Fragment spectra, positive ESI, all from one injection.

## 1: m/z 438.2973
63.019:5 81.067:6 83.093:7 91.054:6[C7H7+] 95.086:6[C7H11+] 98.095:6 98.986:5 114.990:5 125.000:6[C2H6O4P+] 125.020:5 135.117:5[C10H15+] 155.010:15[C3H8O5P+] 161.098:8 163.102:6 208.203:7 213.787:6 243.092:6 248.756:5 251.964:7 262.075:6 266.284:100[C18H36N+] 267.286:24 269.118:5 279.079:7 281.149:5 283.089:5 284.295:24[C18H38NO+] 285.294:10 294.212:5 311.251:5 323.064:5 331.251:6 339.173:5 365.272:7 420.293:5 421.280:9
Tentatively the lipid LPE O-16:1 (C21H44NO6P, [M+H]+). (p = 0.58). It comes off at 418 s.

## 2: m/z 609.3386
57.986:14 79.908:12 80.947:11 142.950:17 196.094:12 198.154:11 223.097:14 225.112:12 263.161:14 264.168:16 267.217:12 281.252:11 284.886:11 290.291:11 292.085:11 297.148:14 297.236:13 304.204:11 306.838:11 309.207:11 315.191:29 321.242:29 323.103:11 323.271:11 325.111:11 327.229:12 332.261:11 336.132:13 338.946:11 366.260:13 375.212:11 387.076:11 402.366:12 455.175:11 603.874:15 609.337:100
Ion formula probably C34H50NaO8+. This ion alone may not settle the call. It comes off at 474 s.

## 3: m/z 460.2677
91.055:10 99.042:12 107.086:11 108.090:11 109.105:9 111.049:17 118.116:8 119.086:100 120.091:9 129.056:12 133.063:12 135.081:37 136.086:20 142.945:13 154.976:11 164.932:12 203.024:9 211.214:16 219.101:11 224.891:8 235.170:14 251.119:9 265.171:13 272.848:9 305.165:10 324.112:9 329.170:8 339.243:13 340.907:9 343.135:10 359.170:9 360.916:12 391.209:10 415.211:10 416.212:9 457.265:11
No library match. Formula: undetermined. By mass alone: 119.086 C9H11+, 107.086 C8H11+. It comes off at 370 s.

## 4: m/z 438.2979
84.081:5[C5H10N+] 98.986:5 101.064:5 111.034:6 112.115:6 124.017:3 126.131:4 142.026:5[C2H9NO4P+] 155.010:8[C3H8O5P+] 169.016:3 169.156:4 193.199:4 201.108:4 219.063:4 220.029:6 222.765:6 223.174:6 226.896:4 237.247:5 266.284:100[C18H36N+] 266.317:4 267.288:20 267.321:6 269.007:4 279.189:5 284.293:19 284.338:4 285.298:7 306.876:4 320.981:4 325.136:3 364.261:8[C18H39NO4P+] 366.255:5 413.228:4 420.290:6 422.338:4
Tentatively the lipid LPE O-16:1 (C21H44NO6P, [M+H]+). A better scan would help confirm this. (p = 0.55). It comes off at 417 s.

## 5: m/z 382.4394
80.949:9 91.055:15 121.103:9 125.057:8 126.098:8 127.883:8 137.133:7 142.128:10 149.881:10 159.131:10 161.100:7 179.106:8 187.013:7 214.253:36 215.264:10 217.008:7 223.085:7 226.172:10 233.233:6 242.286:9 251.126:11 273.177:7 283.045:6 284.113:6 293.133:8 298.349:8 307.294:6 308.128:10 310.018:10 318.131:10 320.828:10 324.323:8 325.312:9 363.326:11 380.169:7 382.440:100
Ion formula probably C26H56N+. It comes off at 554 s.

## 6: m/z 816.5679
80.949:8 146.089:10 147.117:7[C11H15+] 162.879:8 163.112:9[C11H15O+] 164.015:11 175.097:9[C8H15O4+] 184.072:100[C5H15NO4P+] 184.888:9 185.076:12 207.994:9 223.088:7 228.927:7 239.990:7[C5H7NO8P+] 320.867:7 327.815:9 334.235:8 347.260:8 352.914:9 359.268:7 373.240:10 377.341:7[C25H45O2+] 379.212:8[C21H31O6+] 404.759:8 429.962:8 431.133:8 459.243:9 472.259:7 485.267:8[C25H42O7P+] 512.751:8 615.127:8 619.023:8 627.539:13 629.558:10 630.566:8[C37H76NO6+] 675.525:8
Tentatively the lipid PC 36:3;O2 (C44H82NO10P, [M+H]+). A better scan would help confirm this. (p = 0.66). It comes off at 554 s.

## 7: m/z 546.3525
77.038:10[C6H5+] 86.099:13 91.072:12 104.108:50[C5H14NO+] 125.024:12[C6H5O3+] 133.085:35 142.169:11 146.984:24[C4H4O4P+] 147.081:11[C10H11O+] 149.025:10 159.068:10[C10H9NO+•] 164.991:11 184.076:13[C12H10NO+] 199.112:11[C14H15O+] 211.966:11 233.194:10 261.175:11 266.172:10[C13H25NNaO3+] 269.141:10 271.124:24 291.230:22[C17H32NaO2+] 291.267:10 298.170:12 301.138:43 316.184:9 335.260:10 341.304:41[C21H41O3+] 341.335:10 341.361:11 343.194:11 358.232:11 487.278:100[C23H45NaO7P+] 488.281:18 489.274:13 495.223:10 546.350:33[C26H54NNaO7P+ (precursor)]
Tentatively the lipid LPC 18:0 (C26H54NO7P, [M+Na]+). (p = 0.55). It comes off at 449 s.

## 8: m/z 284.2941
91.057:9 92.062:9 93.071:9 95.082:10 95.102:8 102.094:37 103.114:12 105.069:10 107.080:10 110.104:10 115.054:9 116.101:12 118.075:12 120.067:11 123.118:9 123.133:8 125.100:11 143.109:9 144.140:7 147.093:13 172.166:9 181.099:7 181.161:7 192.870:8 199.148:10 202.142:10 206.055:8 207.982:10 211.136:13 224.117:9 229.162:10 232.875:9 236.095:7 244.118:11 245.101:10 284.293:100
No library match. Formula: undetermined. It comes off at 551 s.

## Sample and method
Organism: Mus musculus
MS platform: maXis
Run details: extract: ethanol-water (9:1); sex: female; health: healthy; method: extraction ethanol-water (9:1); C18 positive ESI; genotype: germ free
Dataset: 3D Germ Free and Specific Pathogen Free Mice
